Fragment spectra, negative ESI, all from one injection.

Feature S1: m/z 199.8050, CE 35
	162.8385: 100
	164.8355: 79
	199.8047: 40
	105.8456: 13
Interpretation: Likely inorganic or metal-containing ion. This scan alone may not settle the call. tR 309 s.

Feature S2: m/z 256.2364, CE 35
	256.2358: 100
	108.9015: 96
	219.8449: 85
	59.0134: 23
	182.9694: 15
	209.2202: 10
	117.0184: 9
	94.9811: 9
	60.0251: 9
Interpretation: Ion formula C16H31O2-; adduct and structure open. The selected precursor is its M+1 isotope peak. The spectrum may be mixed. tR 309 s.

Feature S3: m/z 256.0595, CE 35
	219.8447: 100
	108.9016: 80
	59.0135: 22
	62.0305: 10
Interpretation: Likely inorganic or metal-containing ion. The spectrum may be mixed. tR 310 s.

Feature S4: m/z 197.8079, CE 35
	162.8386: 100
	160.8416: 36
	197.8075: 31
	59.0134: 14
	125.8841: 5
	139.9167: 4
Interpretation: Likely inorganic or metal-containing ion. tR 310 s.

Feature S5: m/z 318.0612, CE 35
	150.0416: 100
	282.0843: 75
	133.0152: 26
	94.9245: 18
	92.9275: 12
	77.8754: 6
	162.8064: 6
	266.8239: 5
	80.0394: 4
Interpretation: [M+Cl]- of C10H13N5O5, probably Guanosine, Nc1nc2c(ncn2C2OC(CO)C(O)C2O)c(=O)[nH]1. Likely class: Purine nucleosides. tR 311 s.
Ranked candidates for C10H13N5O5 [M+Cl]-: 0.85 Guanosine, Nc1nc2c(ncn2C2OC(CO)C(O)C2O)c(=O)[nH]1 | 0.15 not listed
Peak assignments: 150.0416 C5H4N5O- (piece *n1cnc2c(=O)[nH]c(N)nc21)

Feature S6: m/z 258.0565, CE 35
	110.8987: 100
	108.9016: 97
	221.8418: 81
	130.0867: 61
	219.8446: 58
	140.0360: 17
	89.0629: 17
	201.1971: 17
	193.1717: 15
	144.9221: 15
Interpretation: Likely inorganic or metal-containing ion. The spectrum may be mixed. tR 311 s.

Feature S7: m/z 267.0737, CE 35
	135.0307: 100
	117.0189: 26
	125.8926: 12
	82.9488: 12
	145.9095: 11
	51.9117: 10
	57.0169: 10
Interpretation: Likely formula C10H12N4O5 ([M-H]-, ion C10H11N4O5-). tR 311 s.
Ranked candidates for C10H12N4O5 [M-H]-: 0.45 Inosine, O=c1nc[nH]c2c1ncn2C1OC(CO)C(O)C1O | 0.08 Allopurinol riboside, OCC1OC(n2ncc3c(O)ncnc32)C(O)C1O | 0.47 not listed
Peak assignments: 117.0189 C4H5O4- | 135.0307 C5H3N4O-

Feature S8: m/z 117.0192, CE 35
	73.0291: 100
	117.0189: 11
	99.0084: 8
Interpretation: [M-H]- of C4H6O4, probably Succinic acid, O=C(O)CCC(=O)O. tR 312 s.
Ranked candidates for C4H6O4 [M-H]-: 0.72 Succinic acid, O=C(O)CCC(=O)O | 0.28 not listed
Peak assignments: 73.0291 C3H5O2- (loss of CO2) | 99.0084 C4H3O3- (loss of H2O) | 117.0189 C4H5O4- precursor

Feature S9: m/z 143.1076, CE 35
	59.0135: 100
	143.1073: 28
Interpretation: Likely formula C8H16O2 ([M-H]-, ion C8H15O2-). tR 312 s.
Ranked candidates for C8H16O2 [M-H]-: 0.25 Hexyl acetate, CCCCCCOC(C)=O | 0.75 not listed
Peak assignments: 59.0135 C2H3O2- (loss of C6H12) | 143.1073 C8H15O2- precursor

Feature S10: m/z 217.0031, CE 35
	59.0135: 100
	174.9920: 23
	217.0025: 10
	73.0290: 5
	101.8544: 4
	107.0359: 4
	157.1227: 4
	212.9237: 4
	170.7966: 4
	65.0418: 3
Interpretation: Precursor loses C2H2O to 174.9920. Ranked ion formulas (unconfirmed): C4H11O6P2- (score 0.38, explains 60%); C5H5N4O4S- (score 0.15, explains 67%). tR 312 s.

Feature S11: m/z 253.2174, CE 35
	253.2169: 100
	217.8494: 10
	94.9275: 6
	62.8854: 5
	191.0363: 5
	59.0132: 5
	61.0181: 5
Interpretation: Best ion formula, uncertain: C16H29O2-. tR 313 s.

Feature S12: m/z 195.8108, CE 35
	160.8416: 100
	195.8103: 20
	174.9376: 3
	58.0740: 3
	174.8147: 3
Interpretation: Likely inorganic or metal-containing ion. tR 313 s.

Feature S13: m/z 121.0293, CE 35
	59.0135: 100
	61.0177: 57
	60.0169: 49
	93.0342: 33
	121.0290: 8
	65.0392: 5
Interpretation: Likely formula C7H6O2 ([M-H]-, ion C7H5O2-). tR 313 s.

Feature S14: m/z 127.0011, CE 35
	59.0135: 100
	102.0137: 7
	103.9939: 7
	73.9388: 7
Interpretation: Likely formula C3H6O4 ([M+Na-2H]-, ion C3H4NaO4-). Another ion of the same compound would help confirm this. tR 313 s.
Peak assignments: 59.0135 C2H3O2- (loss of CHNaO2)

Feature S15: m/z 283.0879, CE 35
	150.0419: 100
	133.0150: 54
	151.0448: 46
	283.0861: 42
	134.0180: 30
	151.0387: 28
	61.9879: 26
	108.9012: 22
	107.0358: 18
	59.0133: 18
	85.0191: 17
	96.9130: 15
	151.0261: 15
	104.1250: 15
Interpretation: Ion formula C10H12N5O5-; adduct and structure open. Likely class: Purine nucleosides. The selected precursor is its M+1 isotope peak. The spectrum may be mixed. tR 313 s.

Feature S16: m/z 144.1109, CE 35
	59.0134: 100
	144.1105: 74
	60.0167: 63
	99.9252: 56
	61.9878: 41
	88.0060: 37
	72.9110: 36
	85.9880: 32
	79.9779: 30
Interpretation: Ion formula C8H15O2-; adduct and structure open. The selected precursor is its M+1 isotope peak. tR 313 s.

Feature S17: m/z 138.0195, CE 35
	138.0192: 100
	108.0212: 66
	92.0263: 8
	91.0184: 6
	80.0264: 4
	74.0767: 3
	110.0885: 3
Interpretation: Likely formula C6H5NO3 ([M-H]-, ion C6H4NO3-). tR 314 s.

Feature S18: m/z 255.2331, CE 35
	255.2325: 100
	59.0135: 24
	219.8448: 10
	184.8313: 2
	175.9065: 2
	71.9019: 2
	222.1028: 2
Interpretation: Best ion formula, uncertain: C16H31O2-. tR 314 s.
Ranked candidates for C16H32O2 [M-H]-: 0.09 tetradecan-2-yl acetate, CCCCCCCCCCCCC(C)OC(C)=O | 0.05 Tetradecyl acetate, CCCCCCCCCCCCCCOC(C)=O | 0.04 tetradecan-6-yl acetate, CCCCCCCCC(CCCCC)OC(C)=O | 0.04 tetradecan-7-yl acetate, CCCCCCCC(CCCCCC)OC(C)=O | 0.78 not listed
Peak assignments: 59.0135 C2H3O2- | 255.2325 C16H31O2- precursor

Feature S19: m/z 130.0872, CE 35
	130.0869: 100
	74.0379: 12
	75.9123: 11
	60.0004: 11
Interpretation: Best ion formula, uncertain: C6H12NO2-. tR 314 s.

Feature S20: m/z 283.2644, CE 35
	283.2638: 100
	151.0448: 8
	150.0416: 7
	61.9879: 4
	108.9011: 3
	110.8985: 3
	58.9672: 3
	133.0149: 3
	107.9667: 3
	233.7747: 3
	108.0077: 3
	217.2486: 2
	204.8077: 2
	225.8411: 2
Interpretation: Best ion formula, uncertain: C18H35O2-. tR 314 s.

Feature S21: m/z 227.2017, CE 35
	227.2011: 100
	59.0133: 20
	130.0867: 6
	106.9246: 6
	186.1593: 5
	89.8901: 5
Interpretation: Ion formula C14H27O2-; adduct and structure open. tR 315 s.

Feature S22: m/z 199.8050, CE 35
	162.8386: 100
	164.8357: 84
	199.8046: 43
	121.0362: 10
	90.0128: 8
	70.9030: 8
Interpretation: Likely inorganic or metal-containing ion. tR 315 s.

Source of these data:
Sample origin: Vibrio cholerae
MS platform: Thermo Fusion Orbitrap
Study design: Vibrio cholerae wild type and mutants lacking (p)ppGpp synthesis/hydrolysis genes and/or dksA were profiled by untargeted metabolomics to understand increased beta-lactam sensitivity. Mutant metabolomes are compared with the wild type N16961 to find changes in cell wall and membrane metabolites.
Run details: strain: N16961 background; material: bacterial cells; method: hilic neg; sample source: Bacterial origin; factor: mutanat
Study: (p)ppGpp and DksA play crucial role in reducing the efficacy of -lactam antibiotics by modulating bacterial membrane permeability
